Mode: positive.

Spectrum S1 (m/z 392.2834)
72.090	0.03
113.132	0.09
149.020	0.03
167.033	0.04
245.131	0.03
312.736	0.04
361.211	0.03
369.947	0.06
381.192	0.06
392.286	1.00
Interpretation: Not annotated. Retention time: 892 s.

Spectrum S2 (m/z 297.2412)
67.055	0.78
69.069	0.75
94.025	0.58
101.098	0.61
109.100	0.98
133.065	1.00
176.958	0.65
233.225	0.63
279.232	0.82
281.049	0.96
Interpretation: Ion formula C18H33O3+; adduct and structure open. Retention time: 899 s.

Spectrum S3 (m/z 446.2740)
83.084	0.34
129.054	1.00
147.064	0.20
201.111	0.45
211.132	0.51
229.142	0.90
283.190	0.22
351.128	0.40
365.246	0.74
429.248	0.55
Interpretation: Ion formula probably C22H40NO8+. Retention time: 900 s.
Fragment ions: 83.084 C6H11+ | 129.054 C6H9O3+ | 147.064 C6H11O4+ | 201.111 C10H17O4+ | 211.132 C12H19O3+ | 229.142 C12H21O4+ | 283.190 C16H27O4+ | 429.248 C22H37O8+ (NH3 lost)

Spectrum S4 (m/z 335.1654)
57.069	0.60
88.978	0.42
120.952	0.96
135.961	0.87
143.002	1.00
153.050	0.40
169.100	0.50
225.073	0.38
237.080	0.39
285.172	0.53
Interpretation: No confident match or formula. Retention time: 902 s.

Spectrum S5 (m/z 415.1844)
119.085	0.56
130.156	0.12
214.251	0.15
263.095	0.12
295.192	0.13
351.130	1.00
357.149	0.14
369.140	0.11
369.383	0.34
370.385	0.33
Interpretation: Losses from the precursor: C2H6O to 369.140. Retention time: 902 s.

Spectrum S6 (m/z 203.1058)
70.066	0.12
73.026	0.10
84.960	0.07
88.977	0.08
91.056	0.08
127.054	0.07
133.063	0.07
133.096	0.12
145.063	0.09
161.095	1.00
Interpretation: Losses from the precursor: C2H2O to 161.095. Retention time: 903 s.

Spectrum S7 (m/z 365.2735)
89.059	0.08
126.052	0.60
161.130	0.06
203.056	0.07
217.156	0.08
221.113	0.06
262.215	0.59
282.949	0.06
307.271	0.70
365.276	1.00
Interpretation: [M+Na]+ of C19H38N2O3; probably Lauramidopropyl betaine, CCCCCCCCCCCC(=O)NCCC[N+](C)(C)CC(=O)[O-] or a near isomer. A better scan would help confirm this. Retention time: 905 s.
Fragment ions: 126.052 C4H9NNaO2+ | 217.156 C13H22NaO+ | 221.113 C11H18NaO3+ | 365.276 C19H38N2NaO3+ precursor
Candidates for C19H38N2O3 [M+Na]+, with the chance of each: Lauramidopropyl betaine, CCCCCCCCCCCC(=O)NCCC[N+](C)(C)CC(=O)[O-]: 71% | something else: 29%

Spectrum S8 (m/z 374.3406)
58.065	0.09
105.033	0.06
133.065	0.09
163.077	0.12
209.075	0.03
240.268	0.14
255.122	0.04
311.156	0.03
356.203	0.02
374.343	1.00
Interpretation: No annotation. Retention time: 908 s.

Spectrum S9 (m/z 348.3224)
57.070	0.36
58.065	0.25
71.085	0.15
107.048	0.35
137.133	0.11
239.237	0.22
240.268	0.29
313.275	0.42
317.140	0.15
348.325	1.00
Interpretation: Ranked ion formulas (unconfirmed): C23H42NO+ (score 0.35, explains 65%). Retention time: 910 s.

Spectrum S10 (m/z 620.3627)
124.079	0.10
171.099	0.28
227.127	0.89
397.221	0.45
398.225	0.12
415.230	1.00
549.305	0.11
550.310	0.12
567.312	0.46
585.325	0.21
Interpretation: Ion formula probably C38H46N5O3+. A better scan would help confirm this. Retention time: 914 s.
Fragment ions: 227.127 C13H15N4+ | 397.221 C22H29N4O3+ | 549.305 C36H41N2O3+ (C2H5N3 lost) | 567.312 C38H39N4O+ (2 H2O + NH3 lost) | 585.325 C38H41N4O2+ (H2O + NH3 lost)

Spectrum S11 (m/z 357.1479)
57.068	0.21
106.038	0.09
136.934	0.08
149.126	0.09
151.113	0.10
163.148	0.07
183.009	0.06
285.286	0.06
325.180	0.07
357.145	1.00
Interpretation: No annotation. Retention time: 929 s.

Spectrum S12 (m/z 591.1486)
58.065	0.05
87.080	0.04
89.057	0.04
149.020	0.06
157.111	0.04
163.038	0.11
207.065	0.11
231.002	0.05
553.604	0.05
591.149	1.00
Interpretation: Ion formula C31H27O12+; adduct and structure open. Another ion of the same compound would help confirm this. Retention time: 930 s.

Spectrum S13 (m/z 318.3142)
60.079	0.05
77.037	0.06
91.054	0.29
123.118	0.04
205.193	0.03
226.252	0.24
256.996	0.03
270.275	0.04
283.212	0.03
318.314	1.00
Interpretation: Ion formula probably C22H40N+. Class: Benzene and substituted derivatives. Retention time: 932 s.
Fragment ions: 60.079 C3H10N+ | 77.037 C6H5+ | 91.054 C7H7+ | 123.118 C9H15+ | 205.193 C15H25+ | 226.252 C15H32N+ (C7H8 lost) | 318.314 C22H40N+ precursor
Candidates, with the chance of each: Benzalkonium, CCCCCCCCCCCCC[N+](C)(C)Cc1ccccc1 as [M]+: 30% | N-Methyl-N-benzyltetradecanamine, CCCCCCCCCCCCCCN(C)Cc1ccccc1 as [M+H]+: 10% | something else: 60%

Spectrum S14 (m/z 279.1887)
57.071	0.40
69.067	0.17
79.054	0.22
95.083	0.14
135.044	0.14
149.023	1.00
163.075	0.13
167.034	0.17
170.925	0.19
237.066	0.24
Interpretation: Unknown. Retention time: 933 s.

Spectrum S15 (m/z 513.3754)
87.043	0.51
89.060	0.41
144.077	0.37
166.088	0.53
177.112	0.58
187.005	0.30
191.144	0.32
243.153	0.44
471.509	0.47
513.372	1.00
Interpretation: Not annotated. Retention time: 935 s.

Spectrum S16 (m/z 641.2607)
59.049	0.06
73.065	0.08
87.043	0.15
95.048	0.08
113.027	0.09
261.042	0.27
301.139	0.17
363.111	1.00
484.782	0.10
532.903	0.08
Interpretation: No confident match or formula. Retention time: 950 s.

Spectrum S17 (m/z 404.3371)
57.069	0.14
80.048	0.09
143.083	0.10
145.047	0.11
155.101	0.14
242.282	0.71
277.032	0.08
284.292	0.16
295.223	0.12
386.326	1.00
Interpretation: Tentatively 2-(hexadecylamino)-3,4,5,6-tetrahydroxyhexanal, CCCCCCCCCCCCCCCCNC(C=O)C(O)C(O)C(O)CO or a related isomer (C22H45NO5, [M+H]+). Retention time: 951 s.
Fragment ions: 57.069 C4H9+ | 80.048 C5H6N+ | 242.282 C16H36N+ | 284.292 C18H38NO+ | 386.326 C22H44NO4+ (H2O lost)
Candidates for C22H45NO5 [M+H]+, with the chance of each: 2-(hexadecylamino)-3,4,5,6-tetrahydroxyhexanal, CCCCCCCCCCCCCCCCNC(C=O)C(O)C(O)C(O)CO: 22% | something else: 78%

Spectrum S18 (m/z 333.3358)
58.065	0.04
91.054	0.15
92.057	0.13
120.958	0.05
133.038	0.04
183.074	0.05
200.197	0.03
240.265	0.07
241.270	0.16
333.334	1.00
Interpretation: Unassigned. Retention time: 952 s.

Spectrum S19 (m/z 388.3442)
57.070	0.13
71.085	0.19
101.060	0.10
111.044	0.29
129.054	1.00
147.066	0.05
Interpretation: Likely Di(2-ethylhexyl) adipate, CCCCC(CC)COC(=O)CCCCC(=O)OCC(CC)CCCC (C22H42O4, [M+NH4]+). Class: Fatty Acyls. Retention time: 953 s.
Fragment ions: 57.070 C4H9+ (piece *CCCC) | 71.085 C5H11+ | 101.060 C5H9O2+ | 111.044 C6H7O2+ | 129.054 C6H9O3+ | 147.066 C6H11O4+
Candidates for C22H42O4 [M+NH4]+, with the chance of each: Di(2-ethylhexyl) adipate, CCCCC(CC)COC(=O)CCCCC(=O)OCC(CC)CCCC: 87% | something else: 13%

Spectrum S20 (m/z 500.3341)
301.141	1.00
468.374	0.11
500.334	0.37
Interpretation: Ranked ion formulas (unconfirmed): C30H46NO5+ (score 0.22, explains 56%). Retention time: 955 s.

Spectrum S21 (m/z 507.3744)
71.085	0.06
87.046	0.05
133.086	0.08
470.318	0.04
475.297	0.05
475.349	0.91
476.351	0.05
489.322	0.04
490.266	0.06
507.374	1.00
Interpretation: Losses from the precursor: CH4O to 475.349. Retention time: 955 s.

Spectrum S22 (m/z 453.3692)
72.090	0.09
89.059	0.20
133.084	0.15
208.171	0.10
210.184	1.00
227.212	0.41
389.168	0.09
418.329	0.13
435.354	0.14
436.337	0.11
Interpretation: Ion formula C29H50NaO2+; adduct and structure open. Another ion of the same compound would help confirm this. Much of the strong signal is not assigned to this ion. Retention time: 955 s.

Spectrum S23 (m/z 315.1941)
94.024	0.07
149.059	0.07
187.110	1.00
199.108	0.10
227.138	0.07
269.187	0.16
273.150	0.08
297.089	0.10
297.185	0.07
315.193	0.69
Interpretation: Tentatively CC(C)c1ccc2c(c1)C(=O)CC1C(C)(C(=O)O)CCCC21C or a related isomer (C20H26O3, [M+H]+). Class: Prenol lipids. Retention time: 961 s.
Fragment ions: 149.059 C9H9O2+ | 187.110 C13H15O+ | 269.187 C19H25O+ (CH2O2 lost) | 273.150 C17H21O3+ (C3H6 lost) | 297.185 C20H25O2+ (H2O lost) | 315.193 C20H27O3+ precursor
Candidates for C20H26O3 [M+H]+, with the chance of each: CC(C)c1ccc2c(c1)C(=O)CC1C(C)(C(=O)O)CCCC21C: 43% | CCc1c(C)ccc2c1C(=O)CC1C(C)(C(=O)O)CCCC21C: 4% | something else: 53%

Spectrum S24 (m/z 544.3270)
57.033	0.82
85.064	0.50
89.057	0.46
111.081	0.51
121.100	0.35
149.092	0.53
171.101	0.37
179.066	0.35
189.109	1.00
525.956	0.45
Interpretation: No annotation. Retention time: 963 s.

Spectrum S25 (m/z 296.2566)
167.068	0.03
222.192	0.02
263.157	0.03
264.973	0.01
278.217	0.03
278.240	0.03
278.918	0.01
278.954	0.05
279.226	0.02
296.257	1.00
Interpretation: Ion formula probably C16H35NNaO2+. Another ion of the same compound would help confirm this. Retention time: 969 s.

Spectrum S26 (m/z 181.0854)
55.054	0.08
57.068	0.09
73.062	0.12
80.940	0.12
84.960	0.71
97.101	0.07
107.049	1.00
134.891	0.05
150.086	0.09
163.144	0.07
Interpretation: Ion C10H13O3+, likely [M+H]+ of C10H12O3; structure open. Retention time: 973 s.
Fragment ions: 55.054 C4H7+ | 57.068 C4H9+ | 97.101 C7H13+ (C3O3 lost) | 107.049 C7H7O+ (C3H6O2 lost)

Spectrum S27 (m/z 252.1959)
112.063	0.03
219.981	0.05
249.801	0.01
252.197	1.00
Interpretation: Ion formula probably C15H26NO2+. Retention time: 976 s.

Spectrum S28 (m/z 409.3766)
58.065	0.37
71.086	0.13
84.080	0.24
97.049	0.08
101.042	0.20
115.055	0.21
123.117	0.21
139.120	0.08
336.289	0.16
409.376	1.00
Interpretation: Ranked ion formulas (unconfirmed): C25H49N2O2+ (score 0.25, explains 54%). Retention time: 977 s.

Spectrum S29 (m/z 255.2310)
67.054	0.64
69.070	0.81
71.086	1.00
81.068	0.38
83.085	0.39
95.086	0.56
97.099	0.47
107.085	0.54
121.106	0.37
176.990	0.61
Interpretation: Ion formula C16H31O2+; adduct and structure open. Retention time: 978 s.
Fragment ions: 67.054 C5H7+ | 69.070 C5H9+ | 71.086 C5H11+ | 83.085 C6H11+ | 95.086 C7H11+ | 97.099 C7H13+ | 107.085 C8H11+

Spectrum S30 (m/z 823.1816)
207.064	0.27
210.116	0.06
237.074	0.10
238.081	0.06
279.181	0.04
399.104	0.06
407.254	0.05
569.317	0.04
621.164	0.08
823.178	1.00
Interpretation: Unknown. Retention time: 987 s.

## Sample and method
Species: Mus musculus
Instrument: 6545 Q-TOF LC/MS
Preparation in this study: BALF extracted with chloroform-methanol-water (1:3:1); LC-MS/MS on Agilent 6545 Q-TOF, Poroshell 120 SB-C18 column (2.1x100 mm, 2.7 um), positive mode.
Treatment: LPS ARDS plus IL10 engineered EVs
Health: ARDS model
Extract: chloroform-methanol-water (1:3:1)
Latitude and longitude as deposited: 40.00 N, 83.02 W
Material: bronchoalveolar lavage fluid
Study: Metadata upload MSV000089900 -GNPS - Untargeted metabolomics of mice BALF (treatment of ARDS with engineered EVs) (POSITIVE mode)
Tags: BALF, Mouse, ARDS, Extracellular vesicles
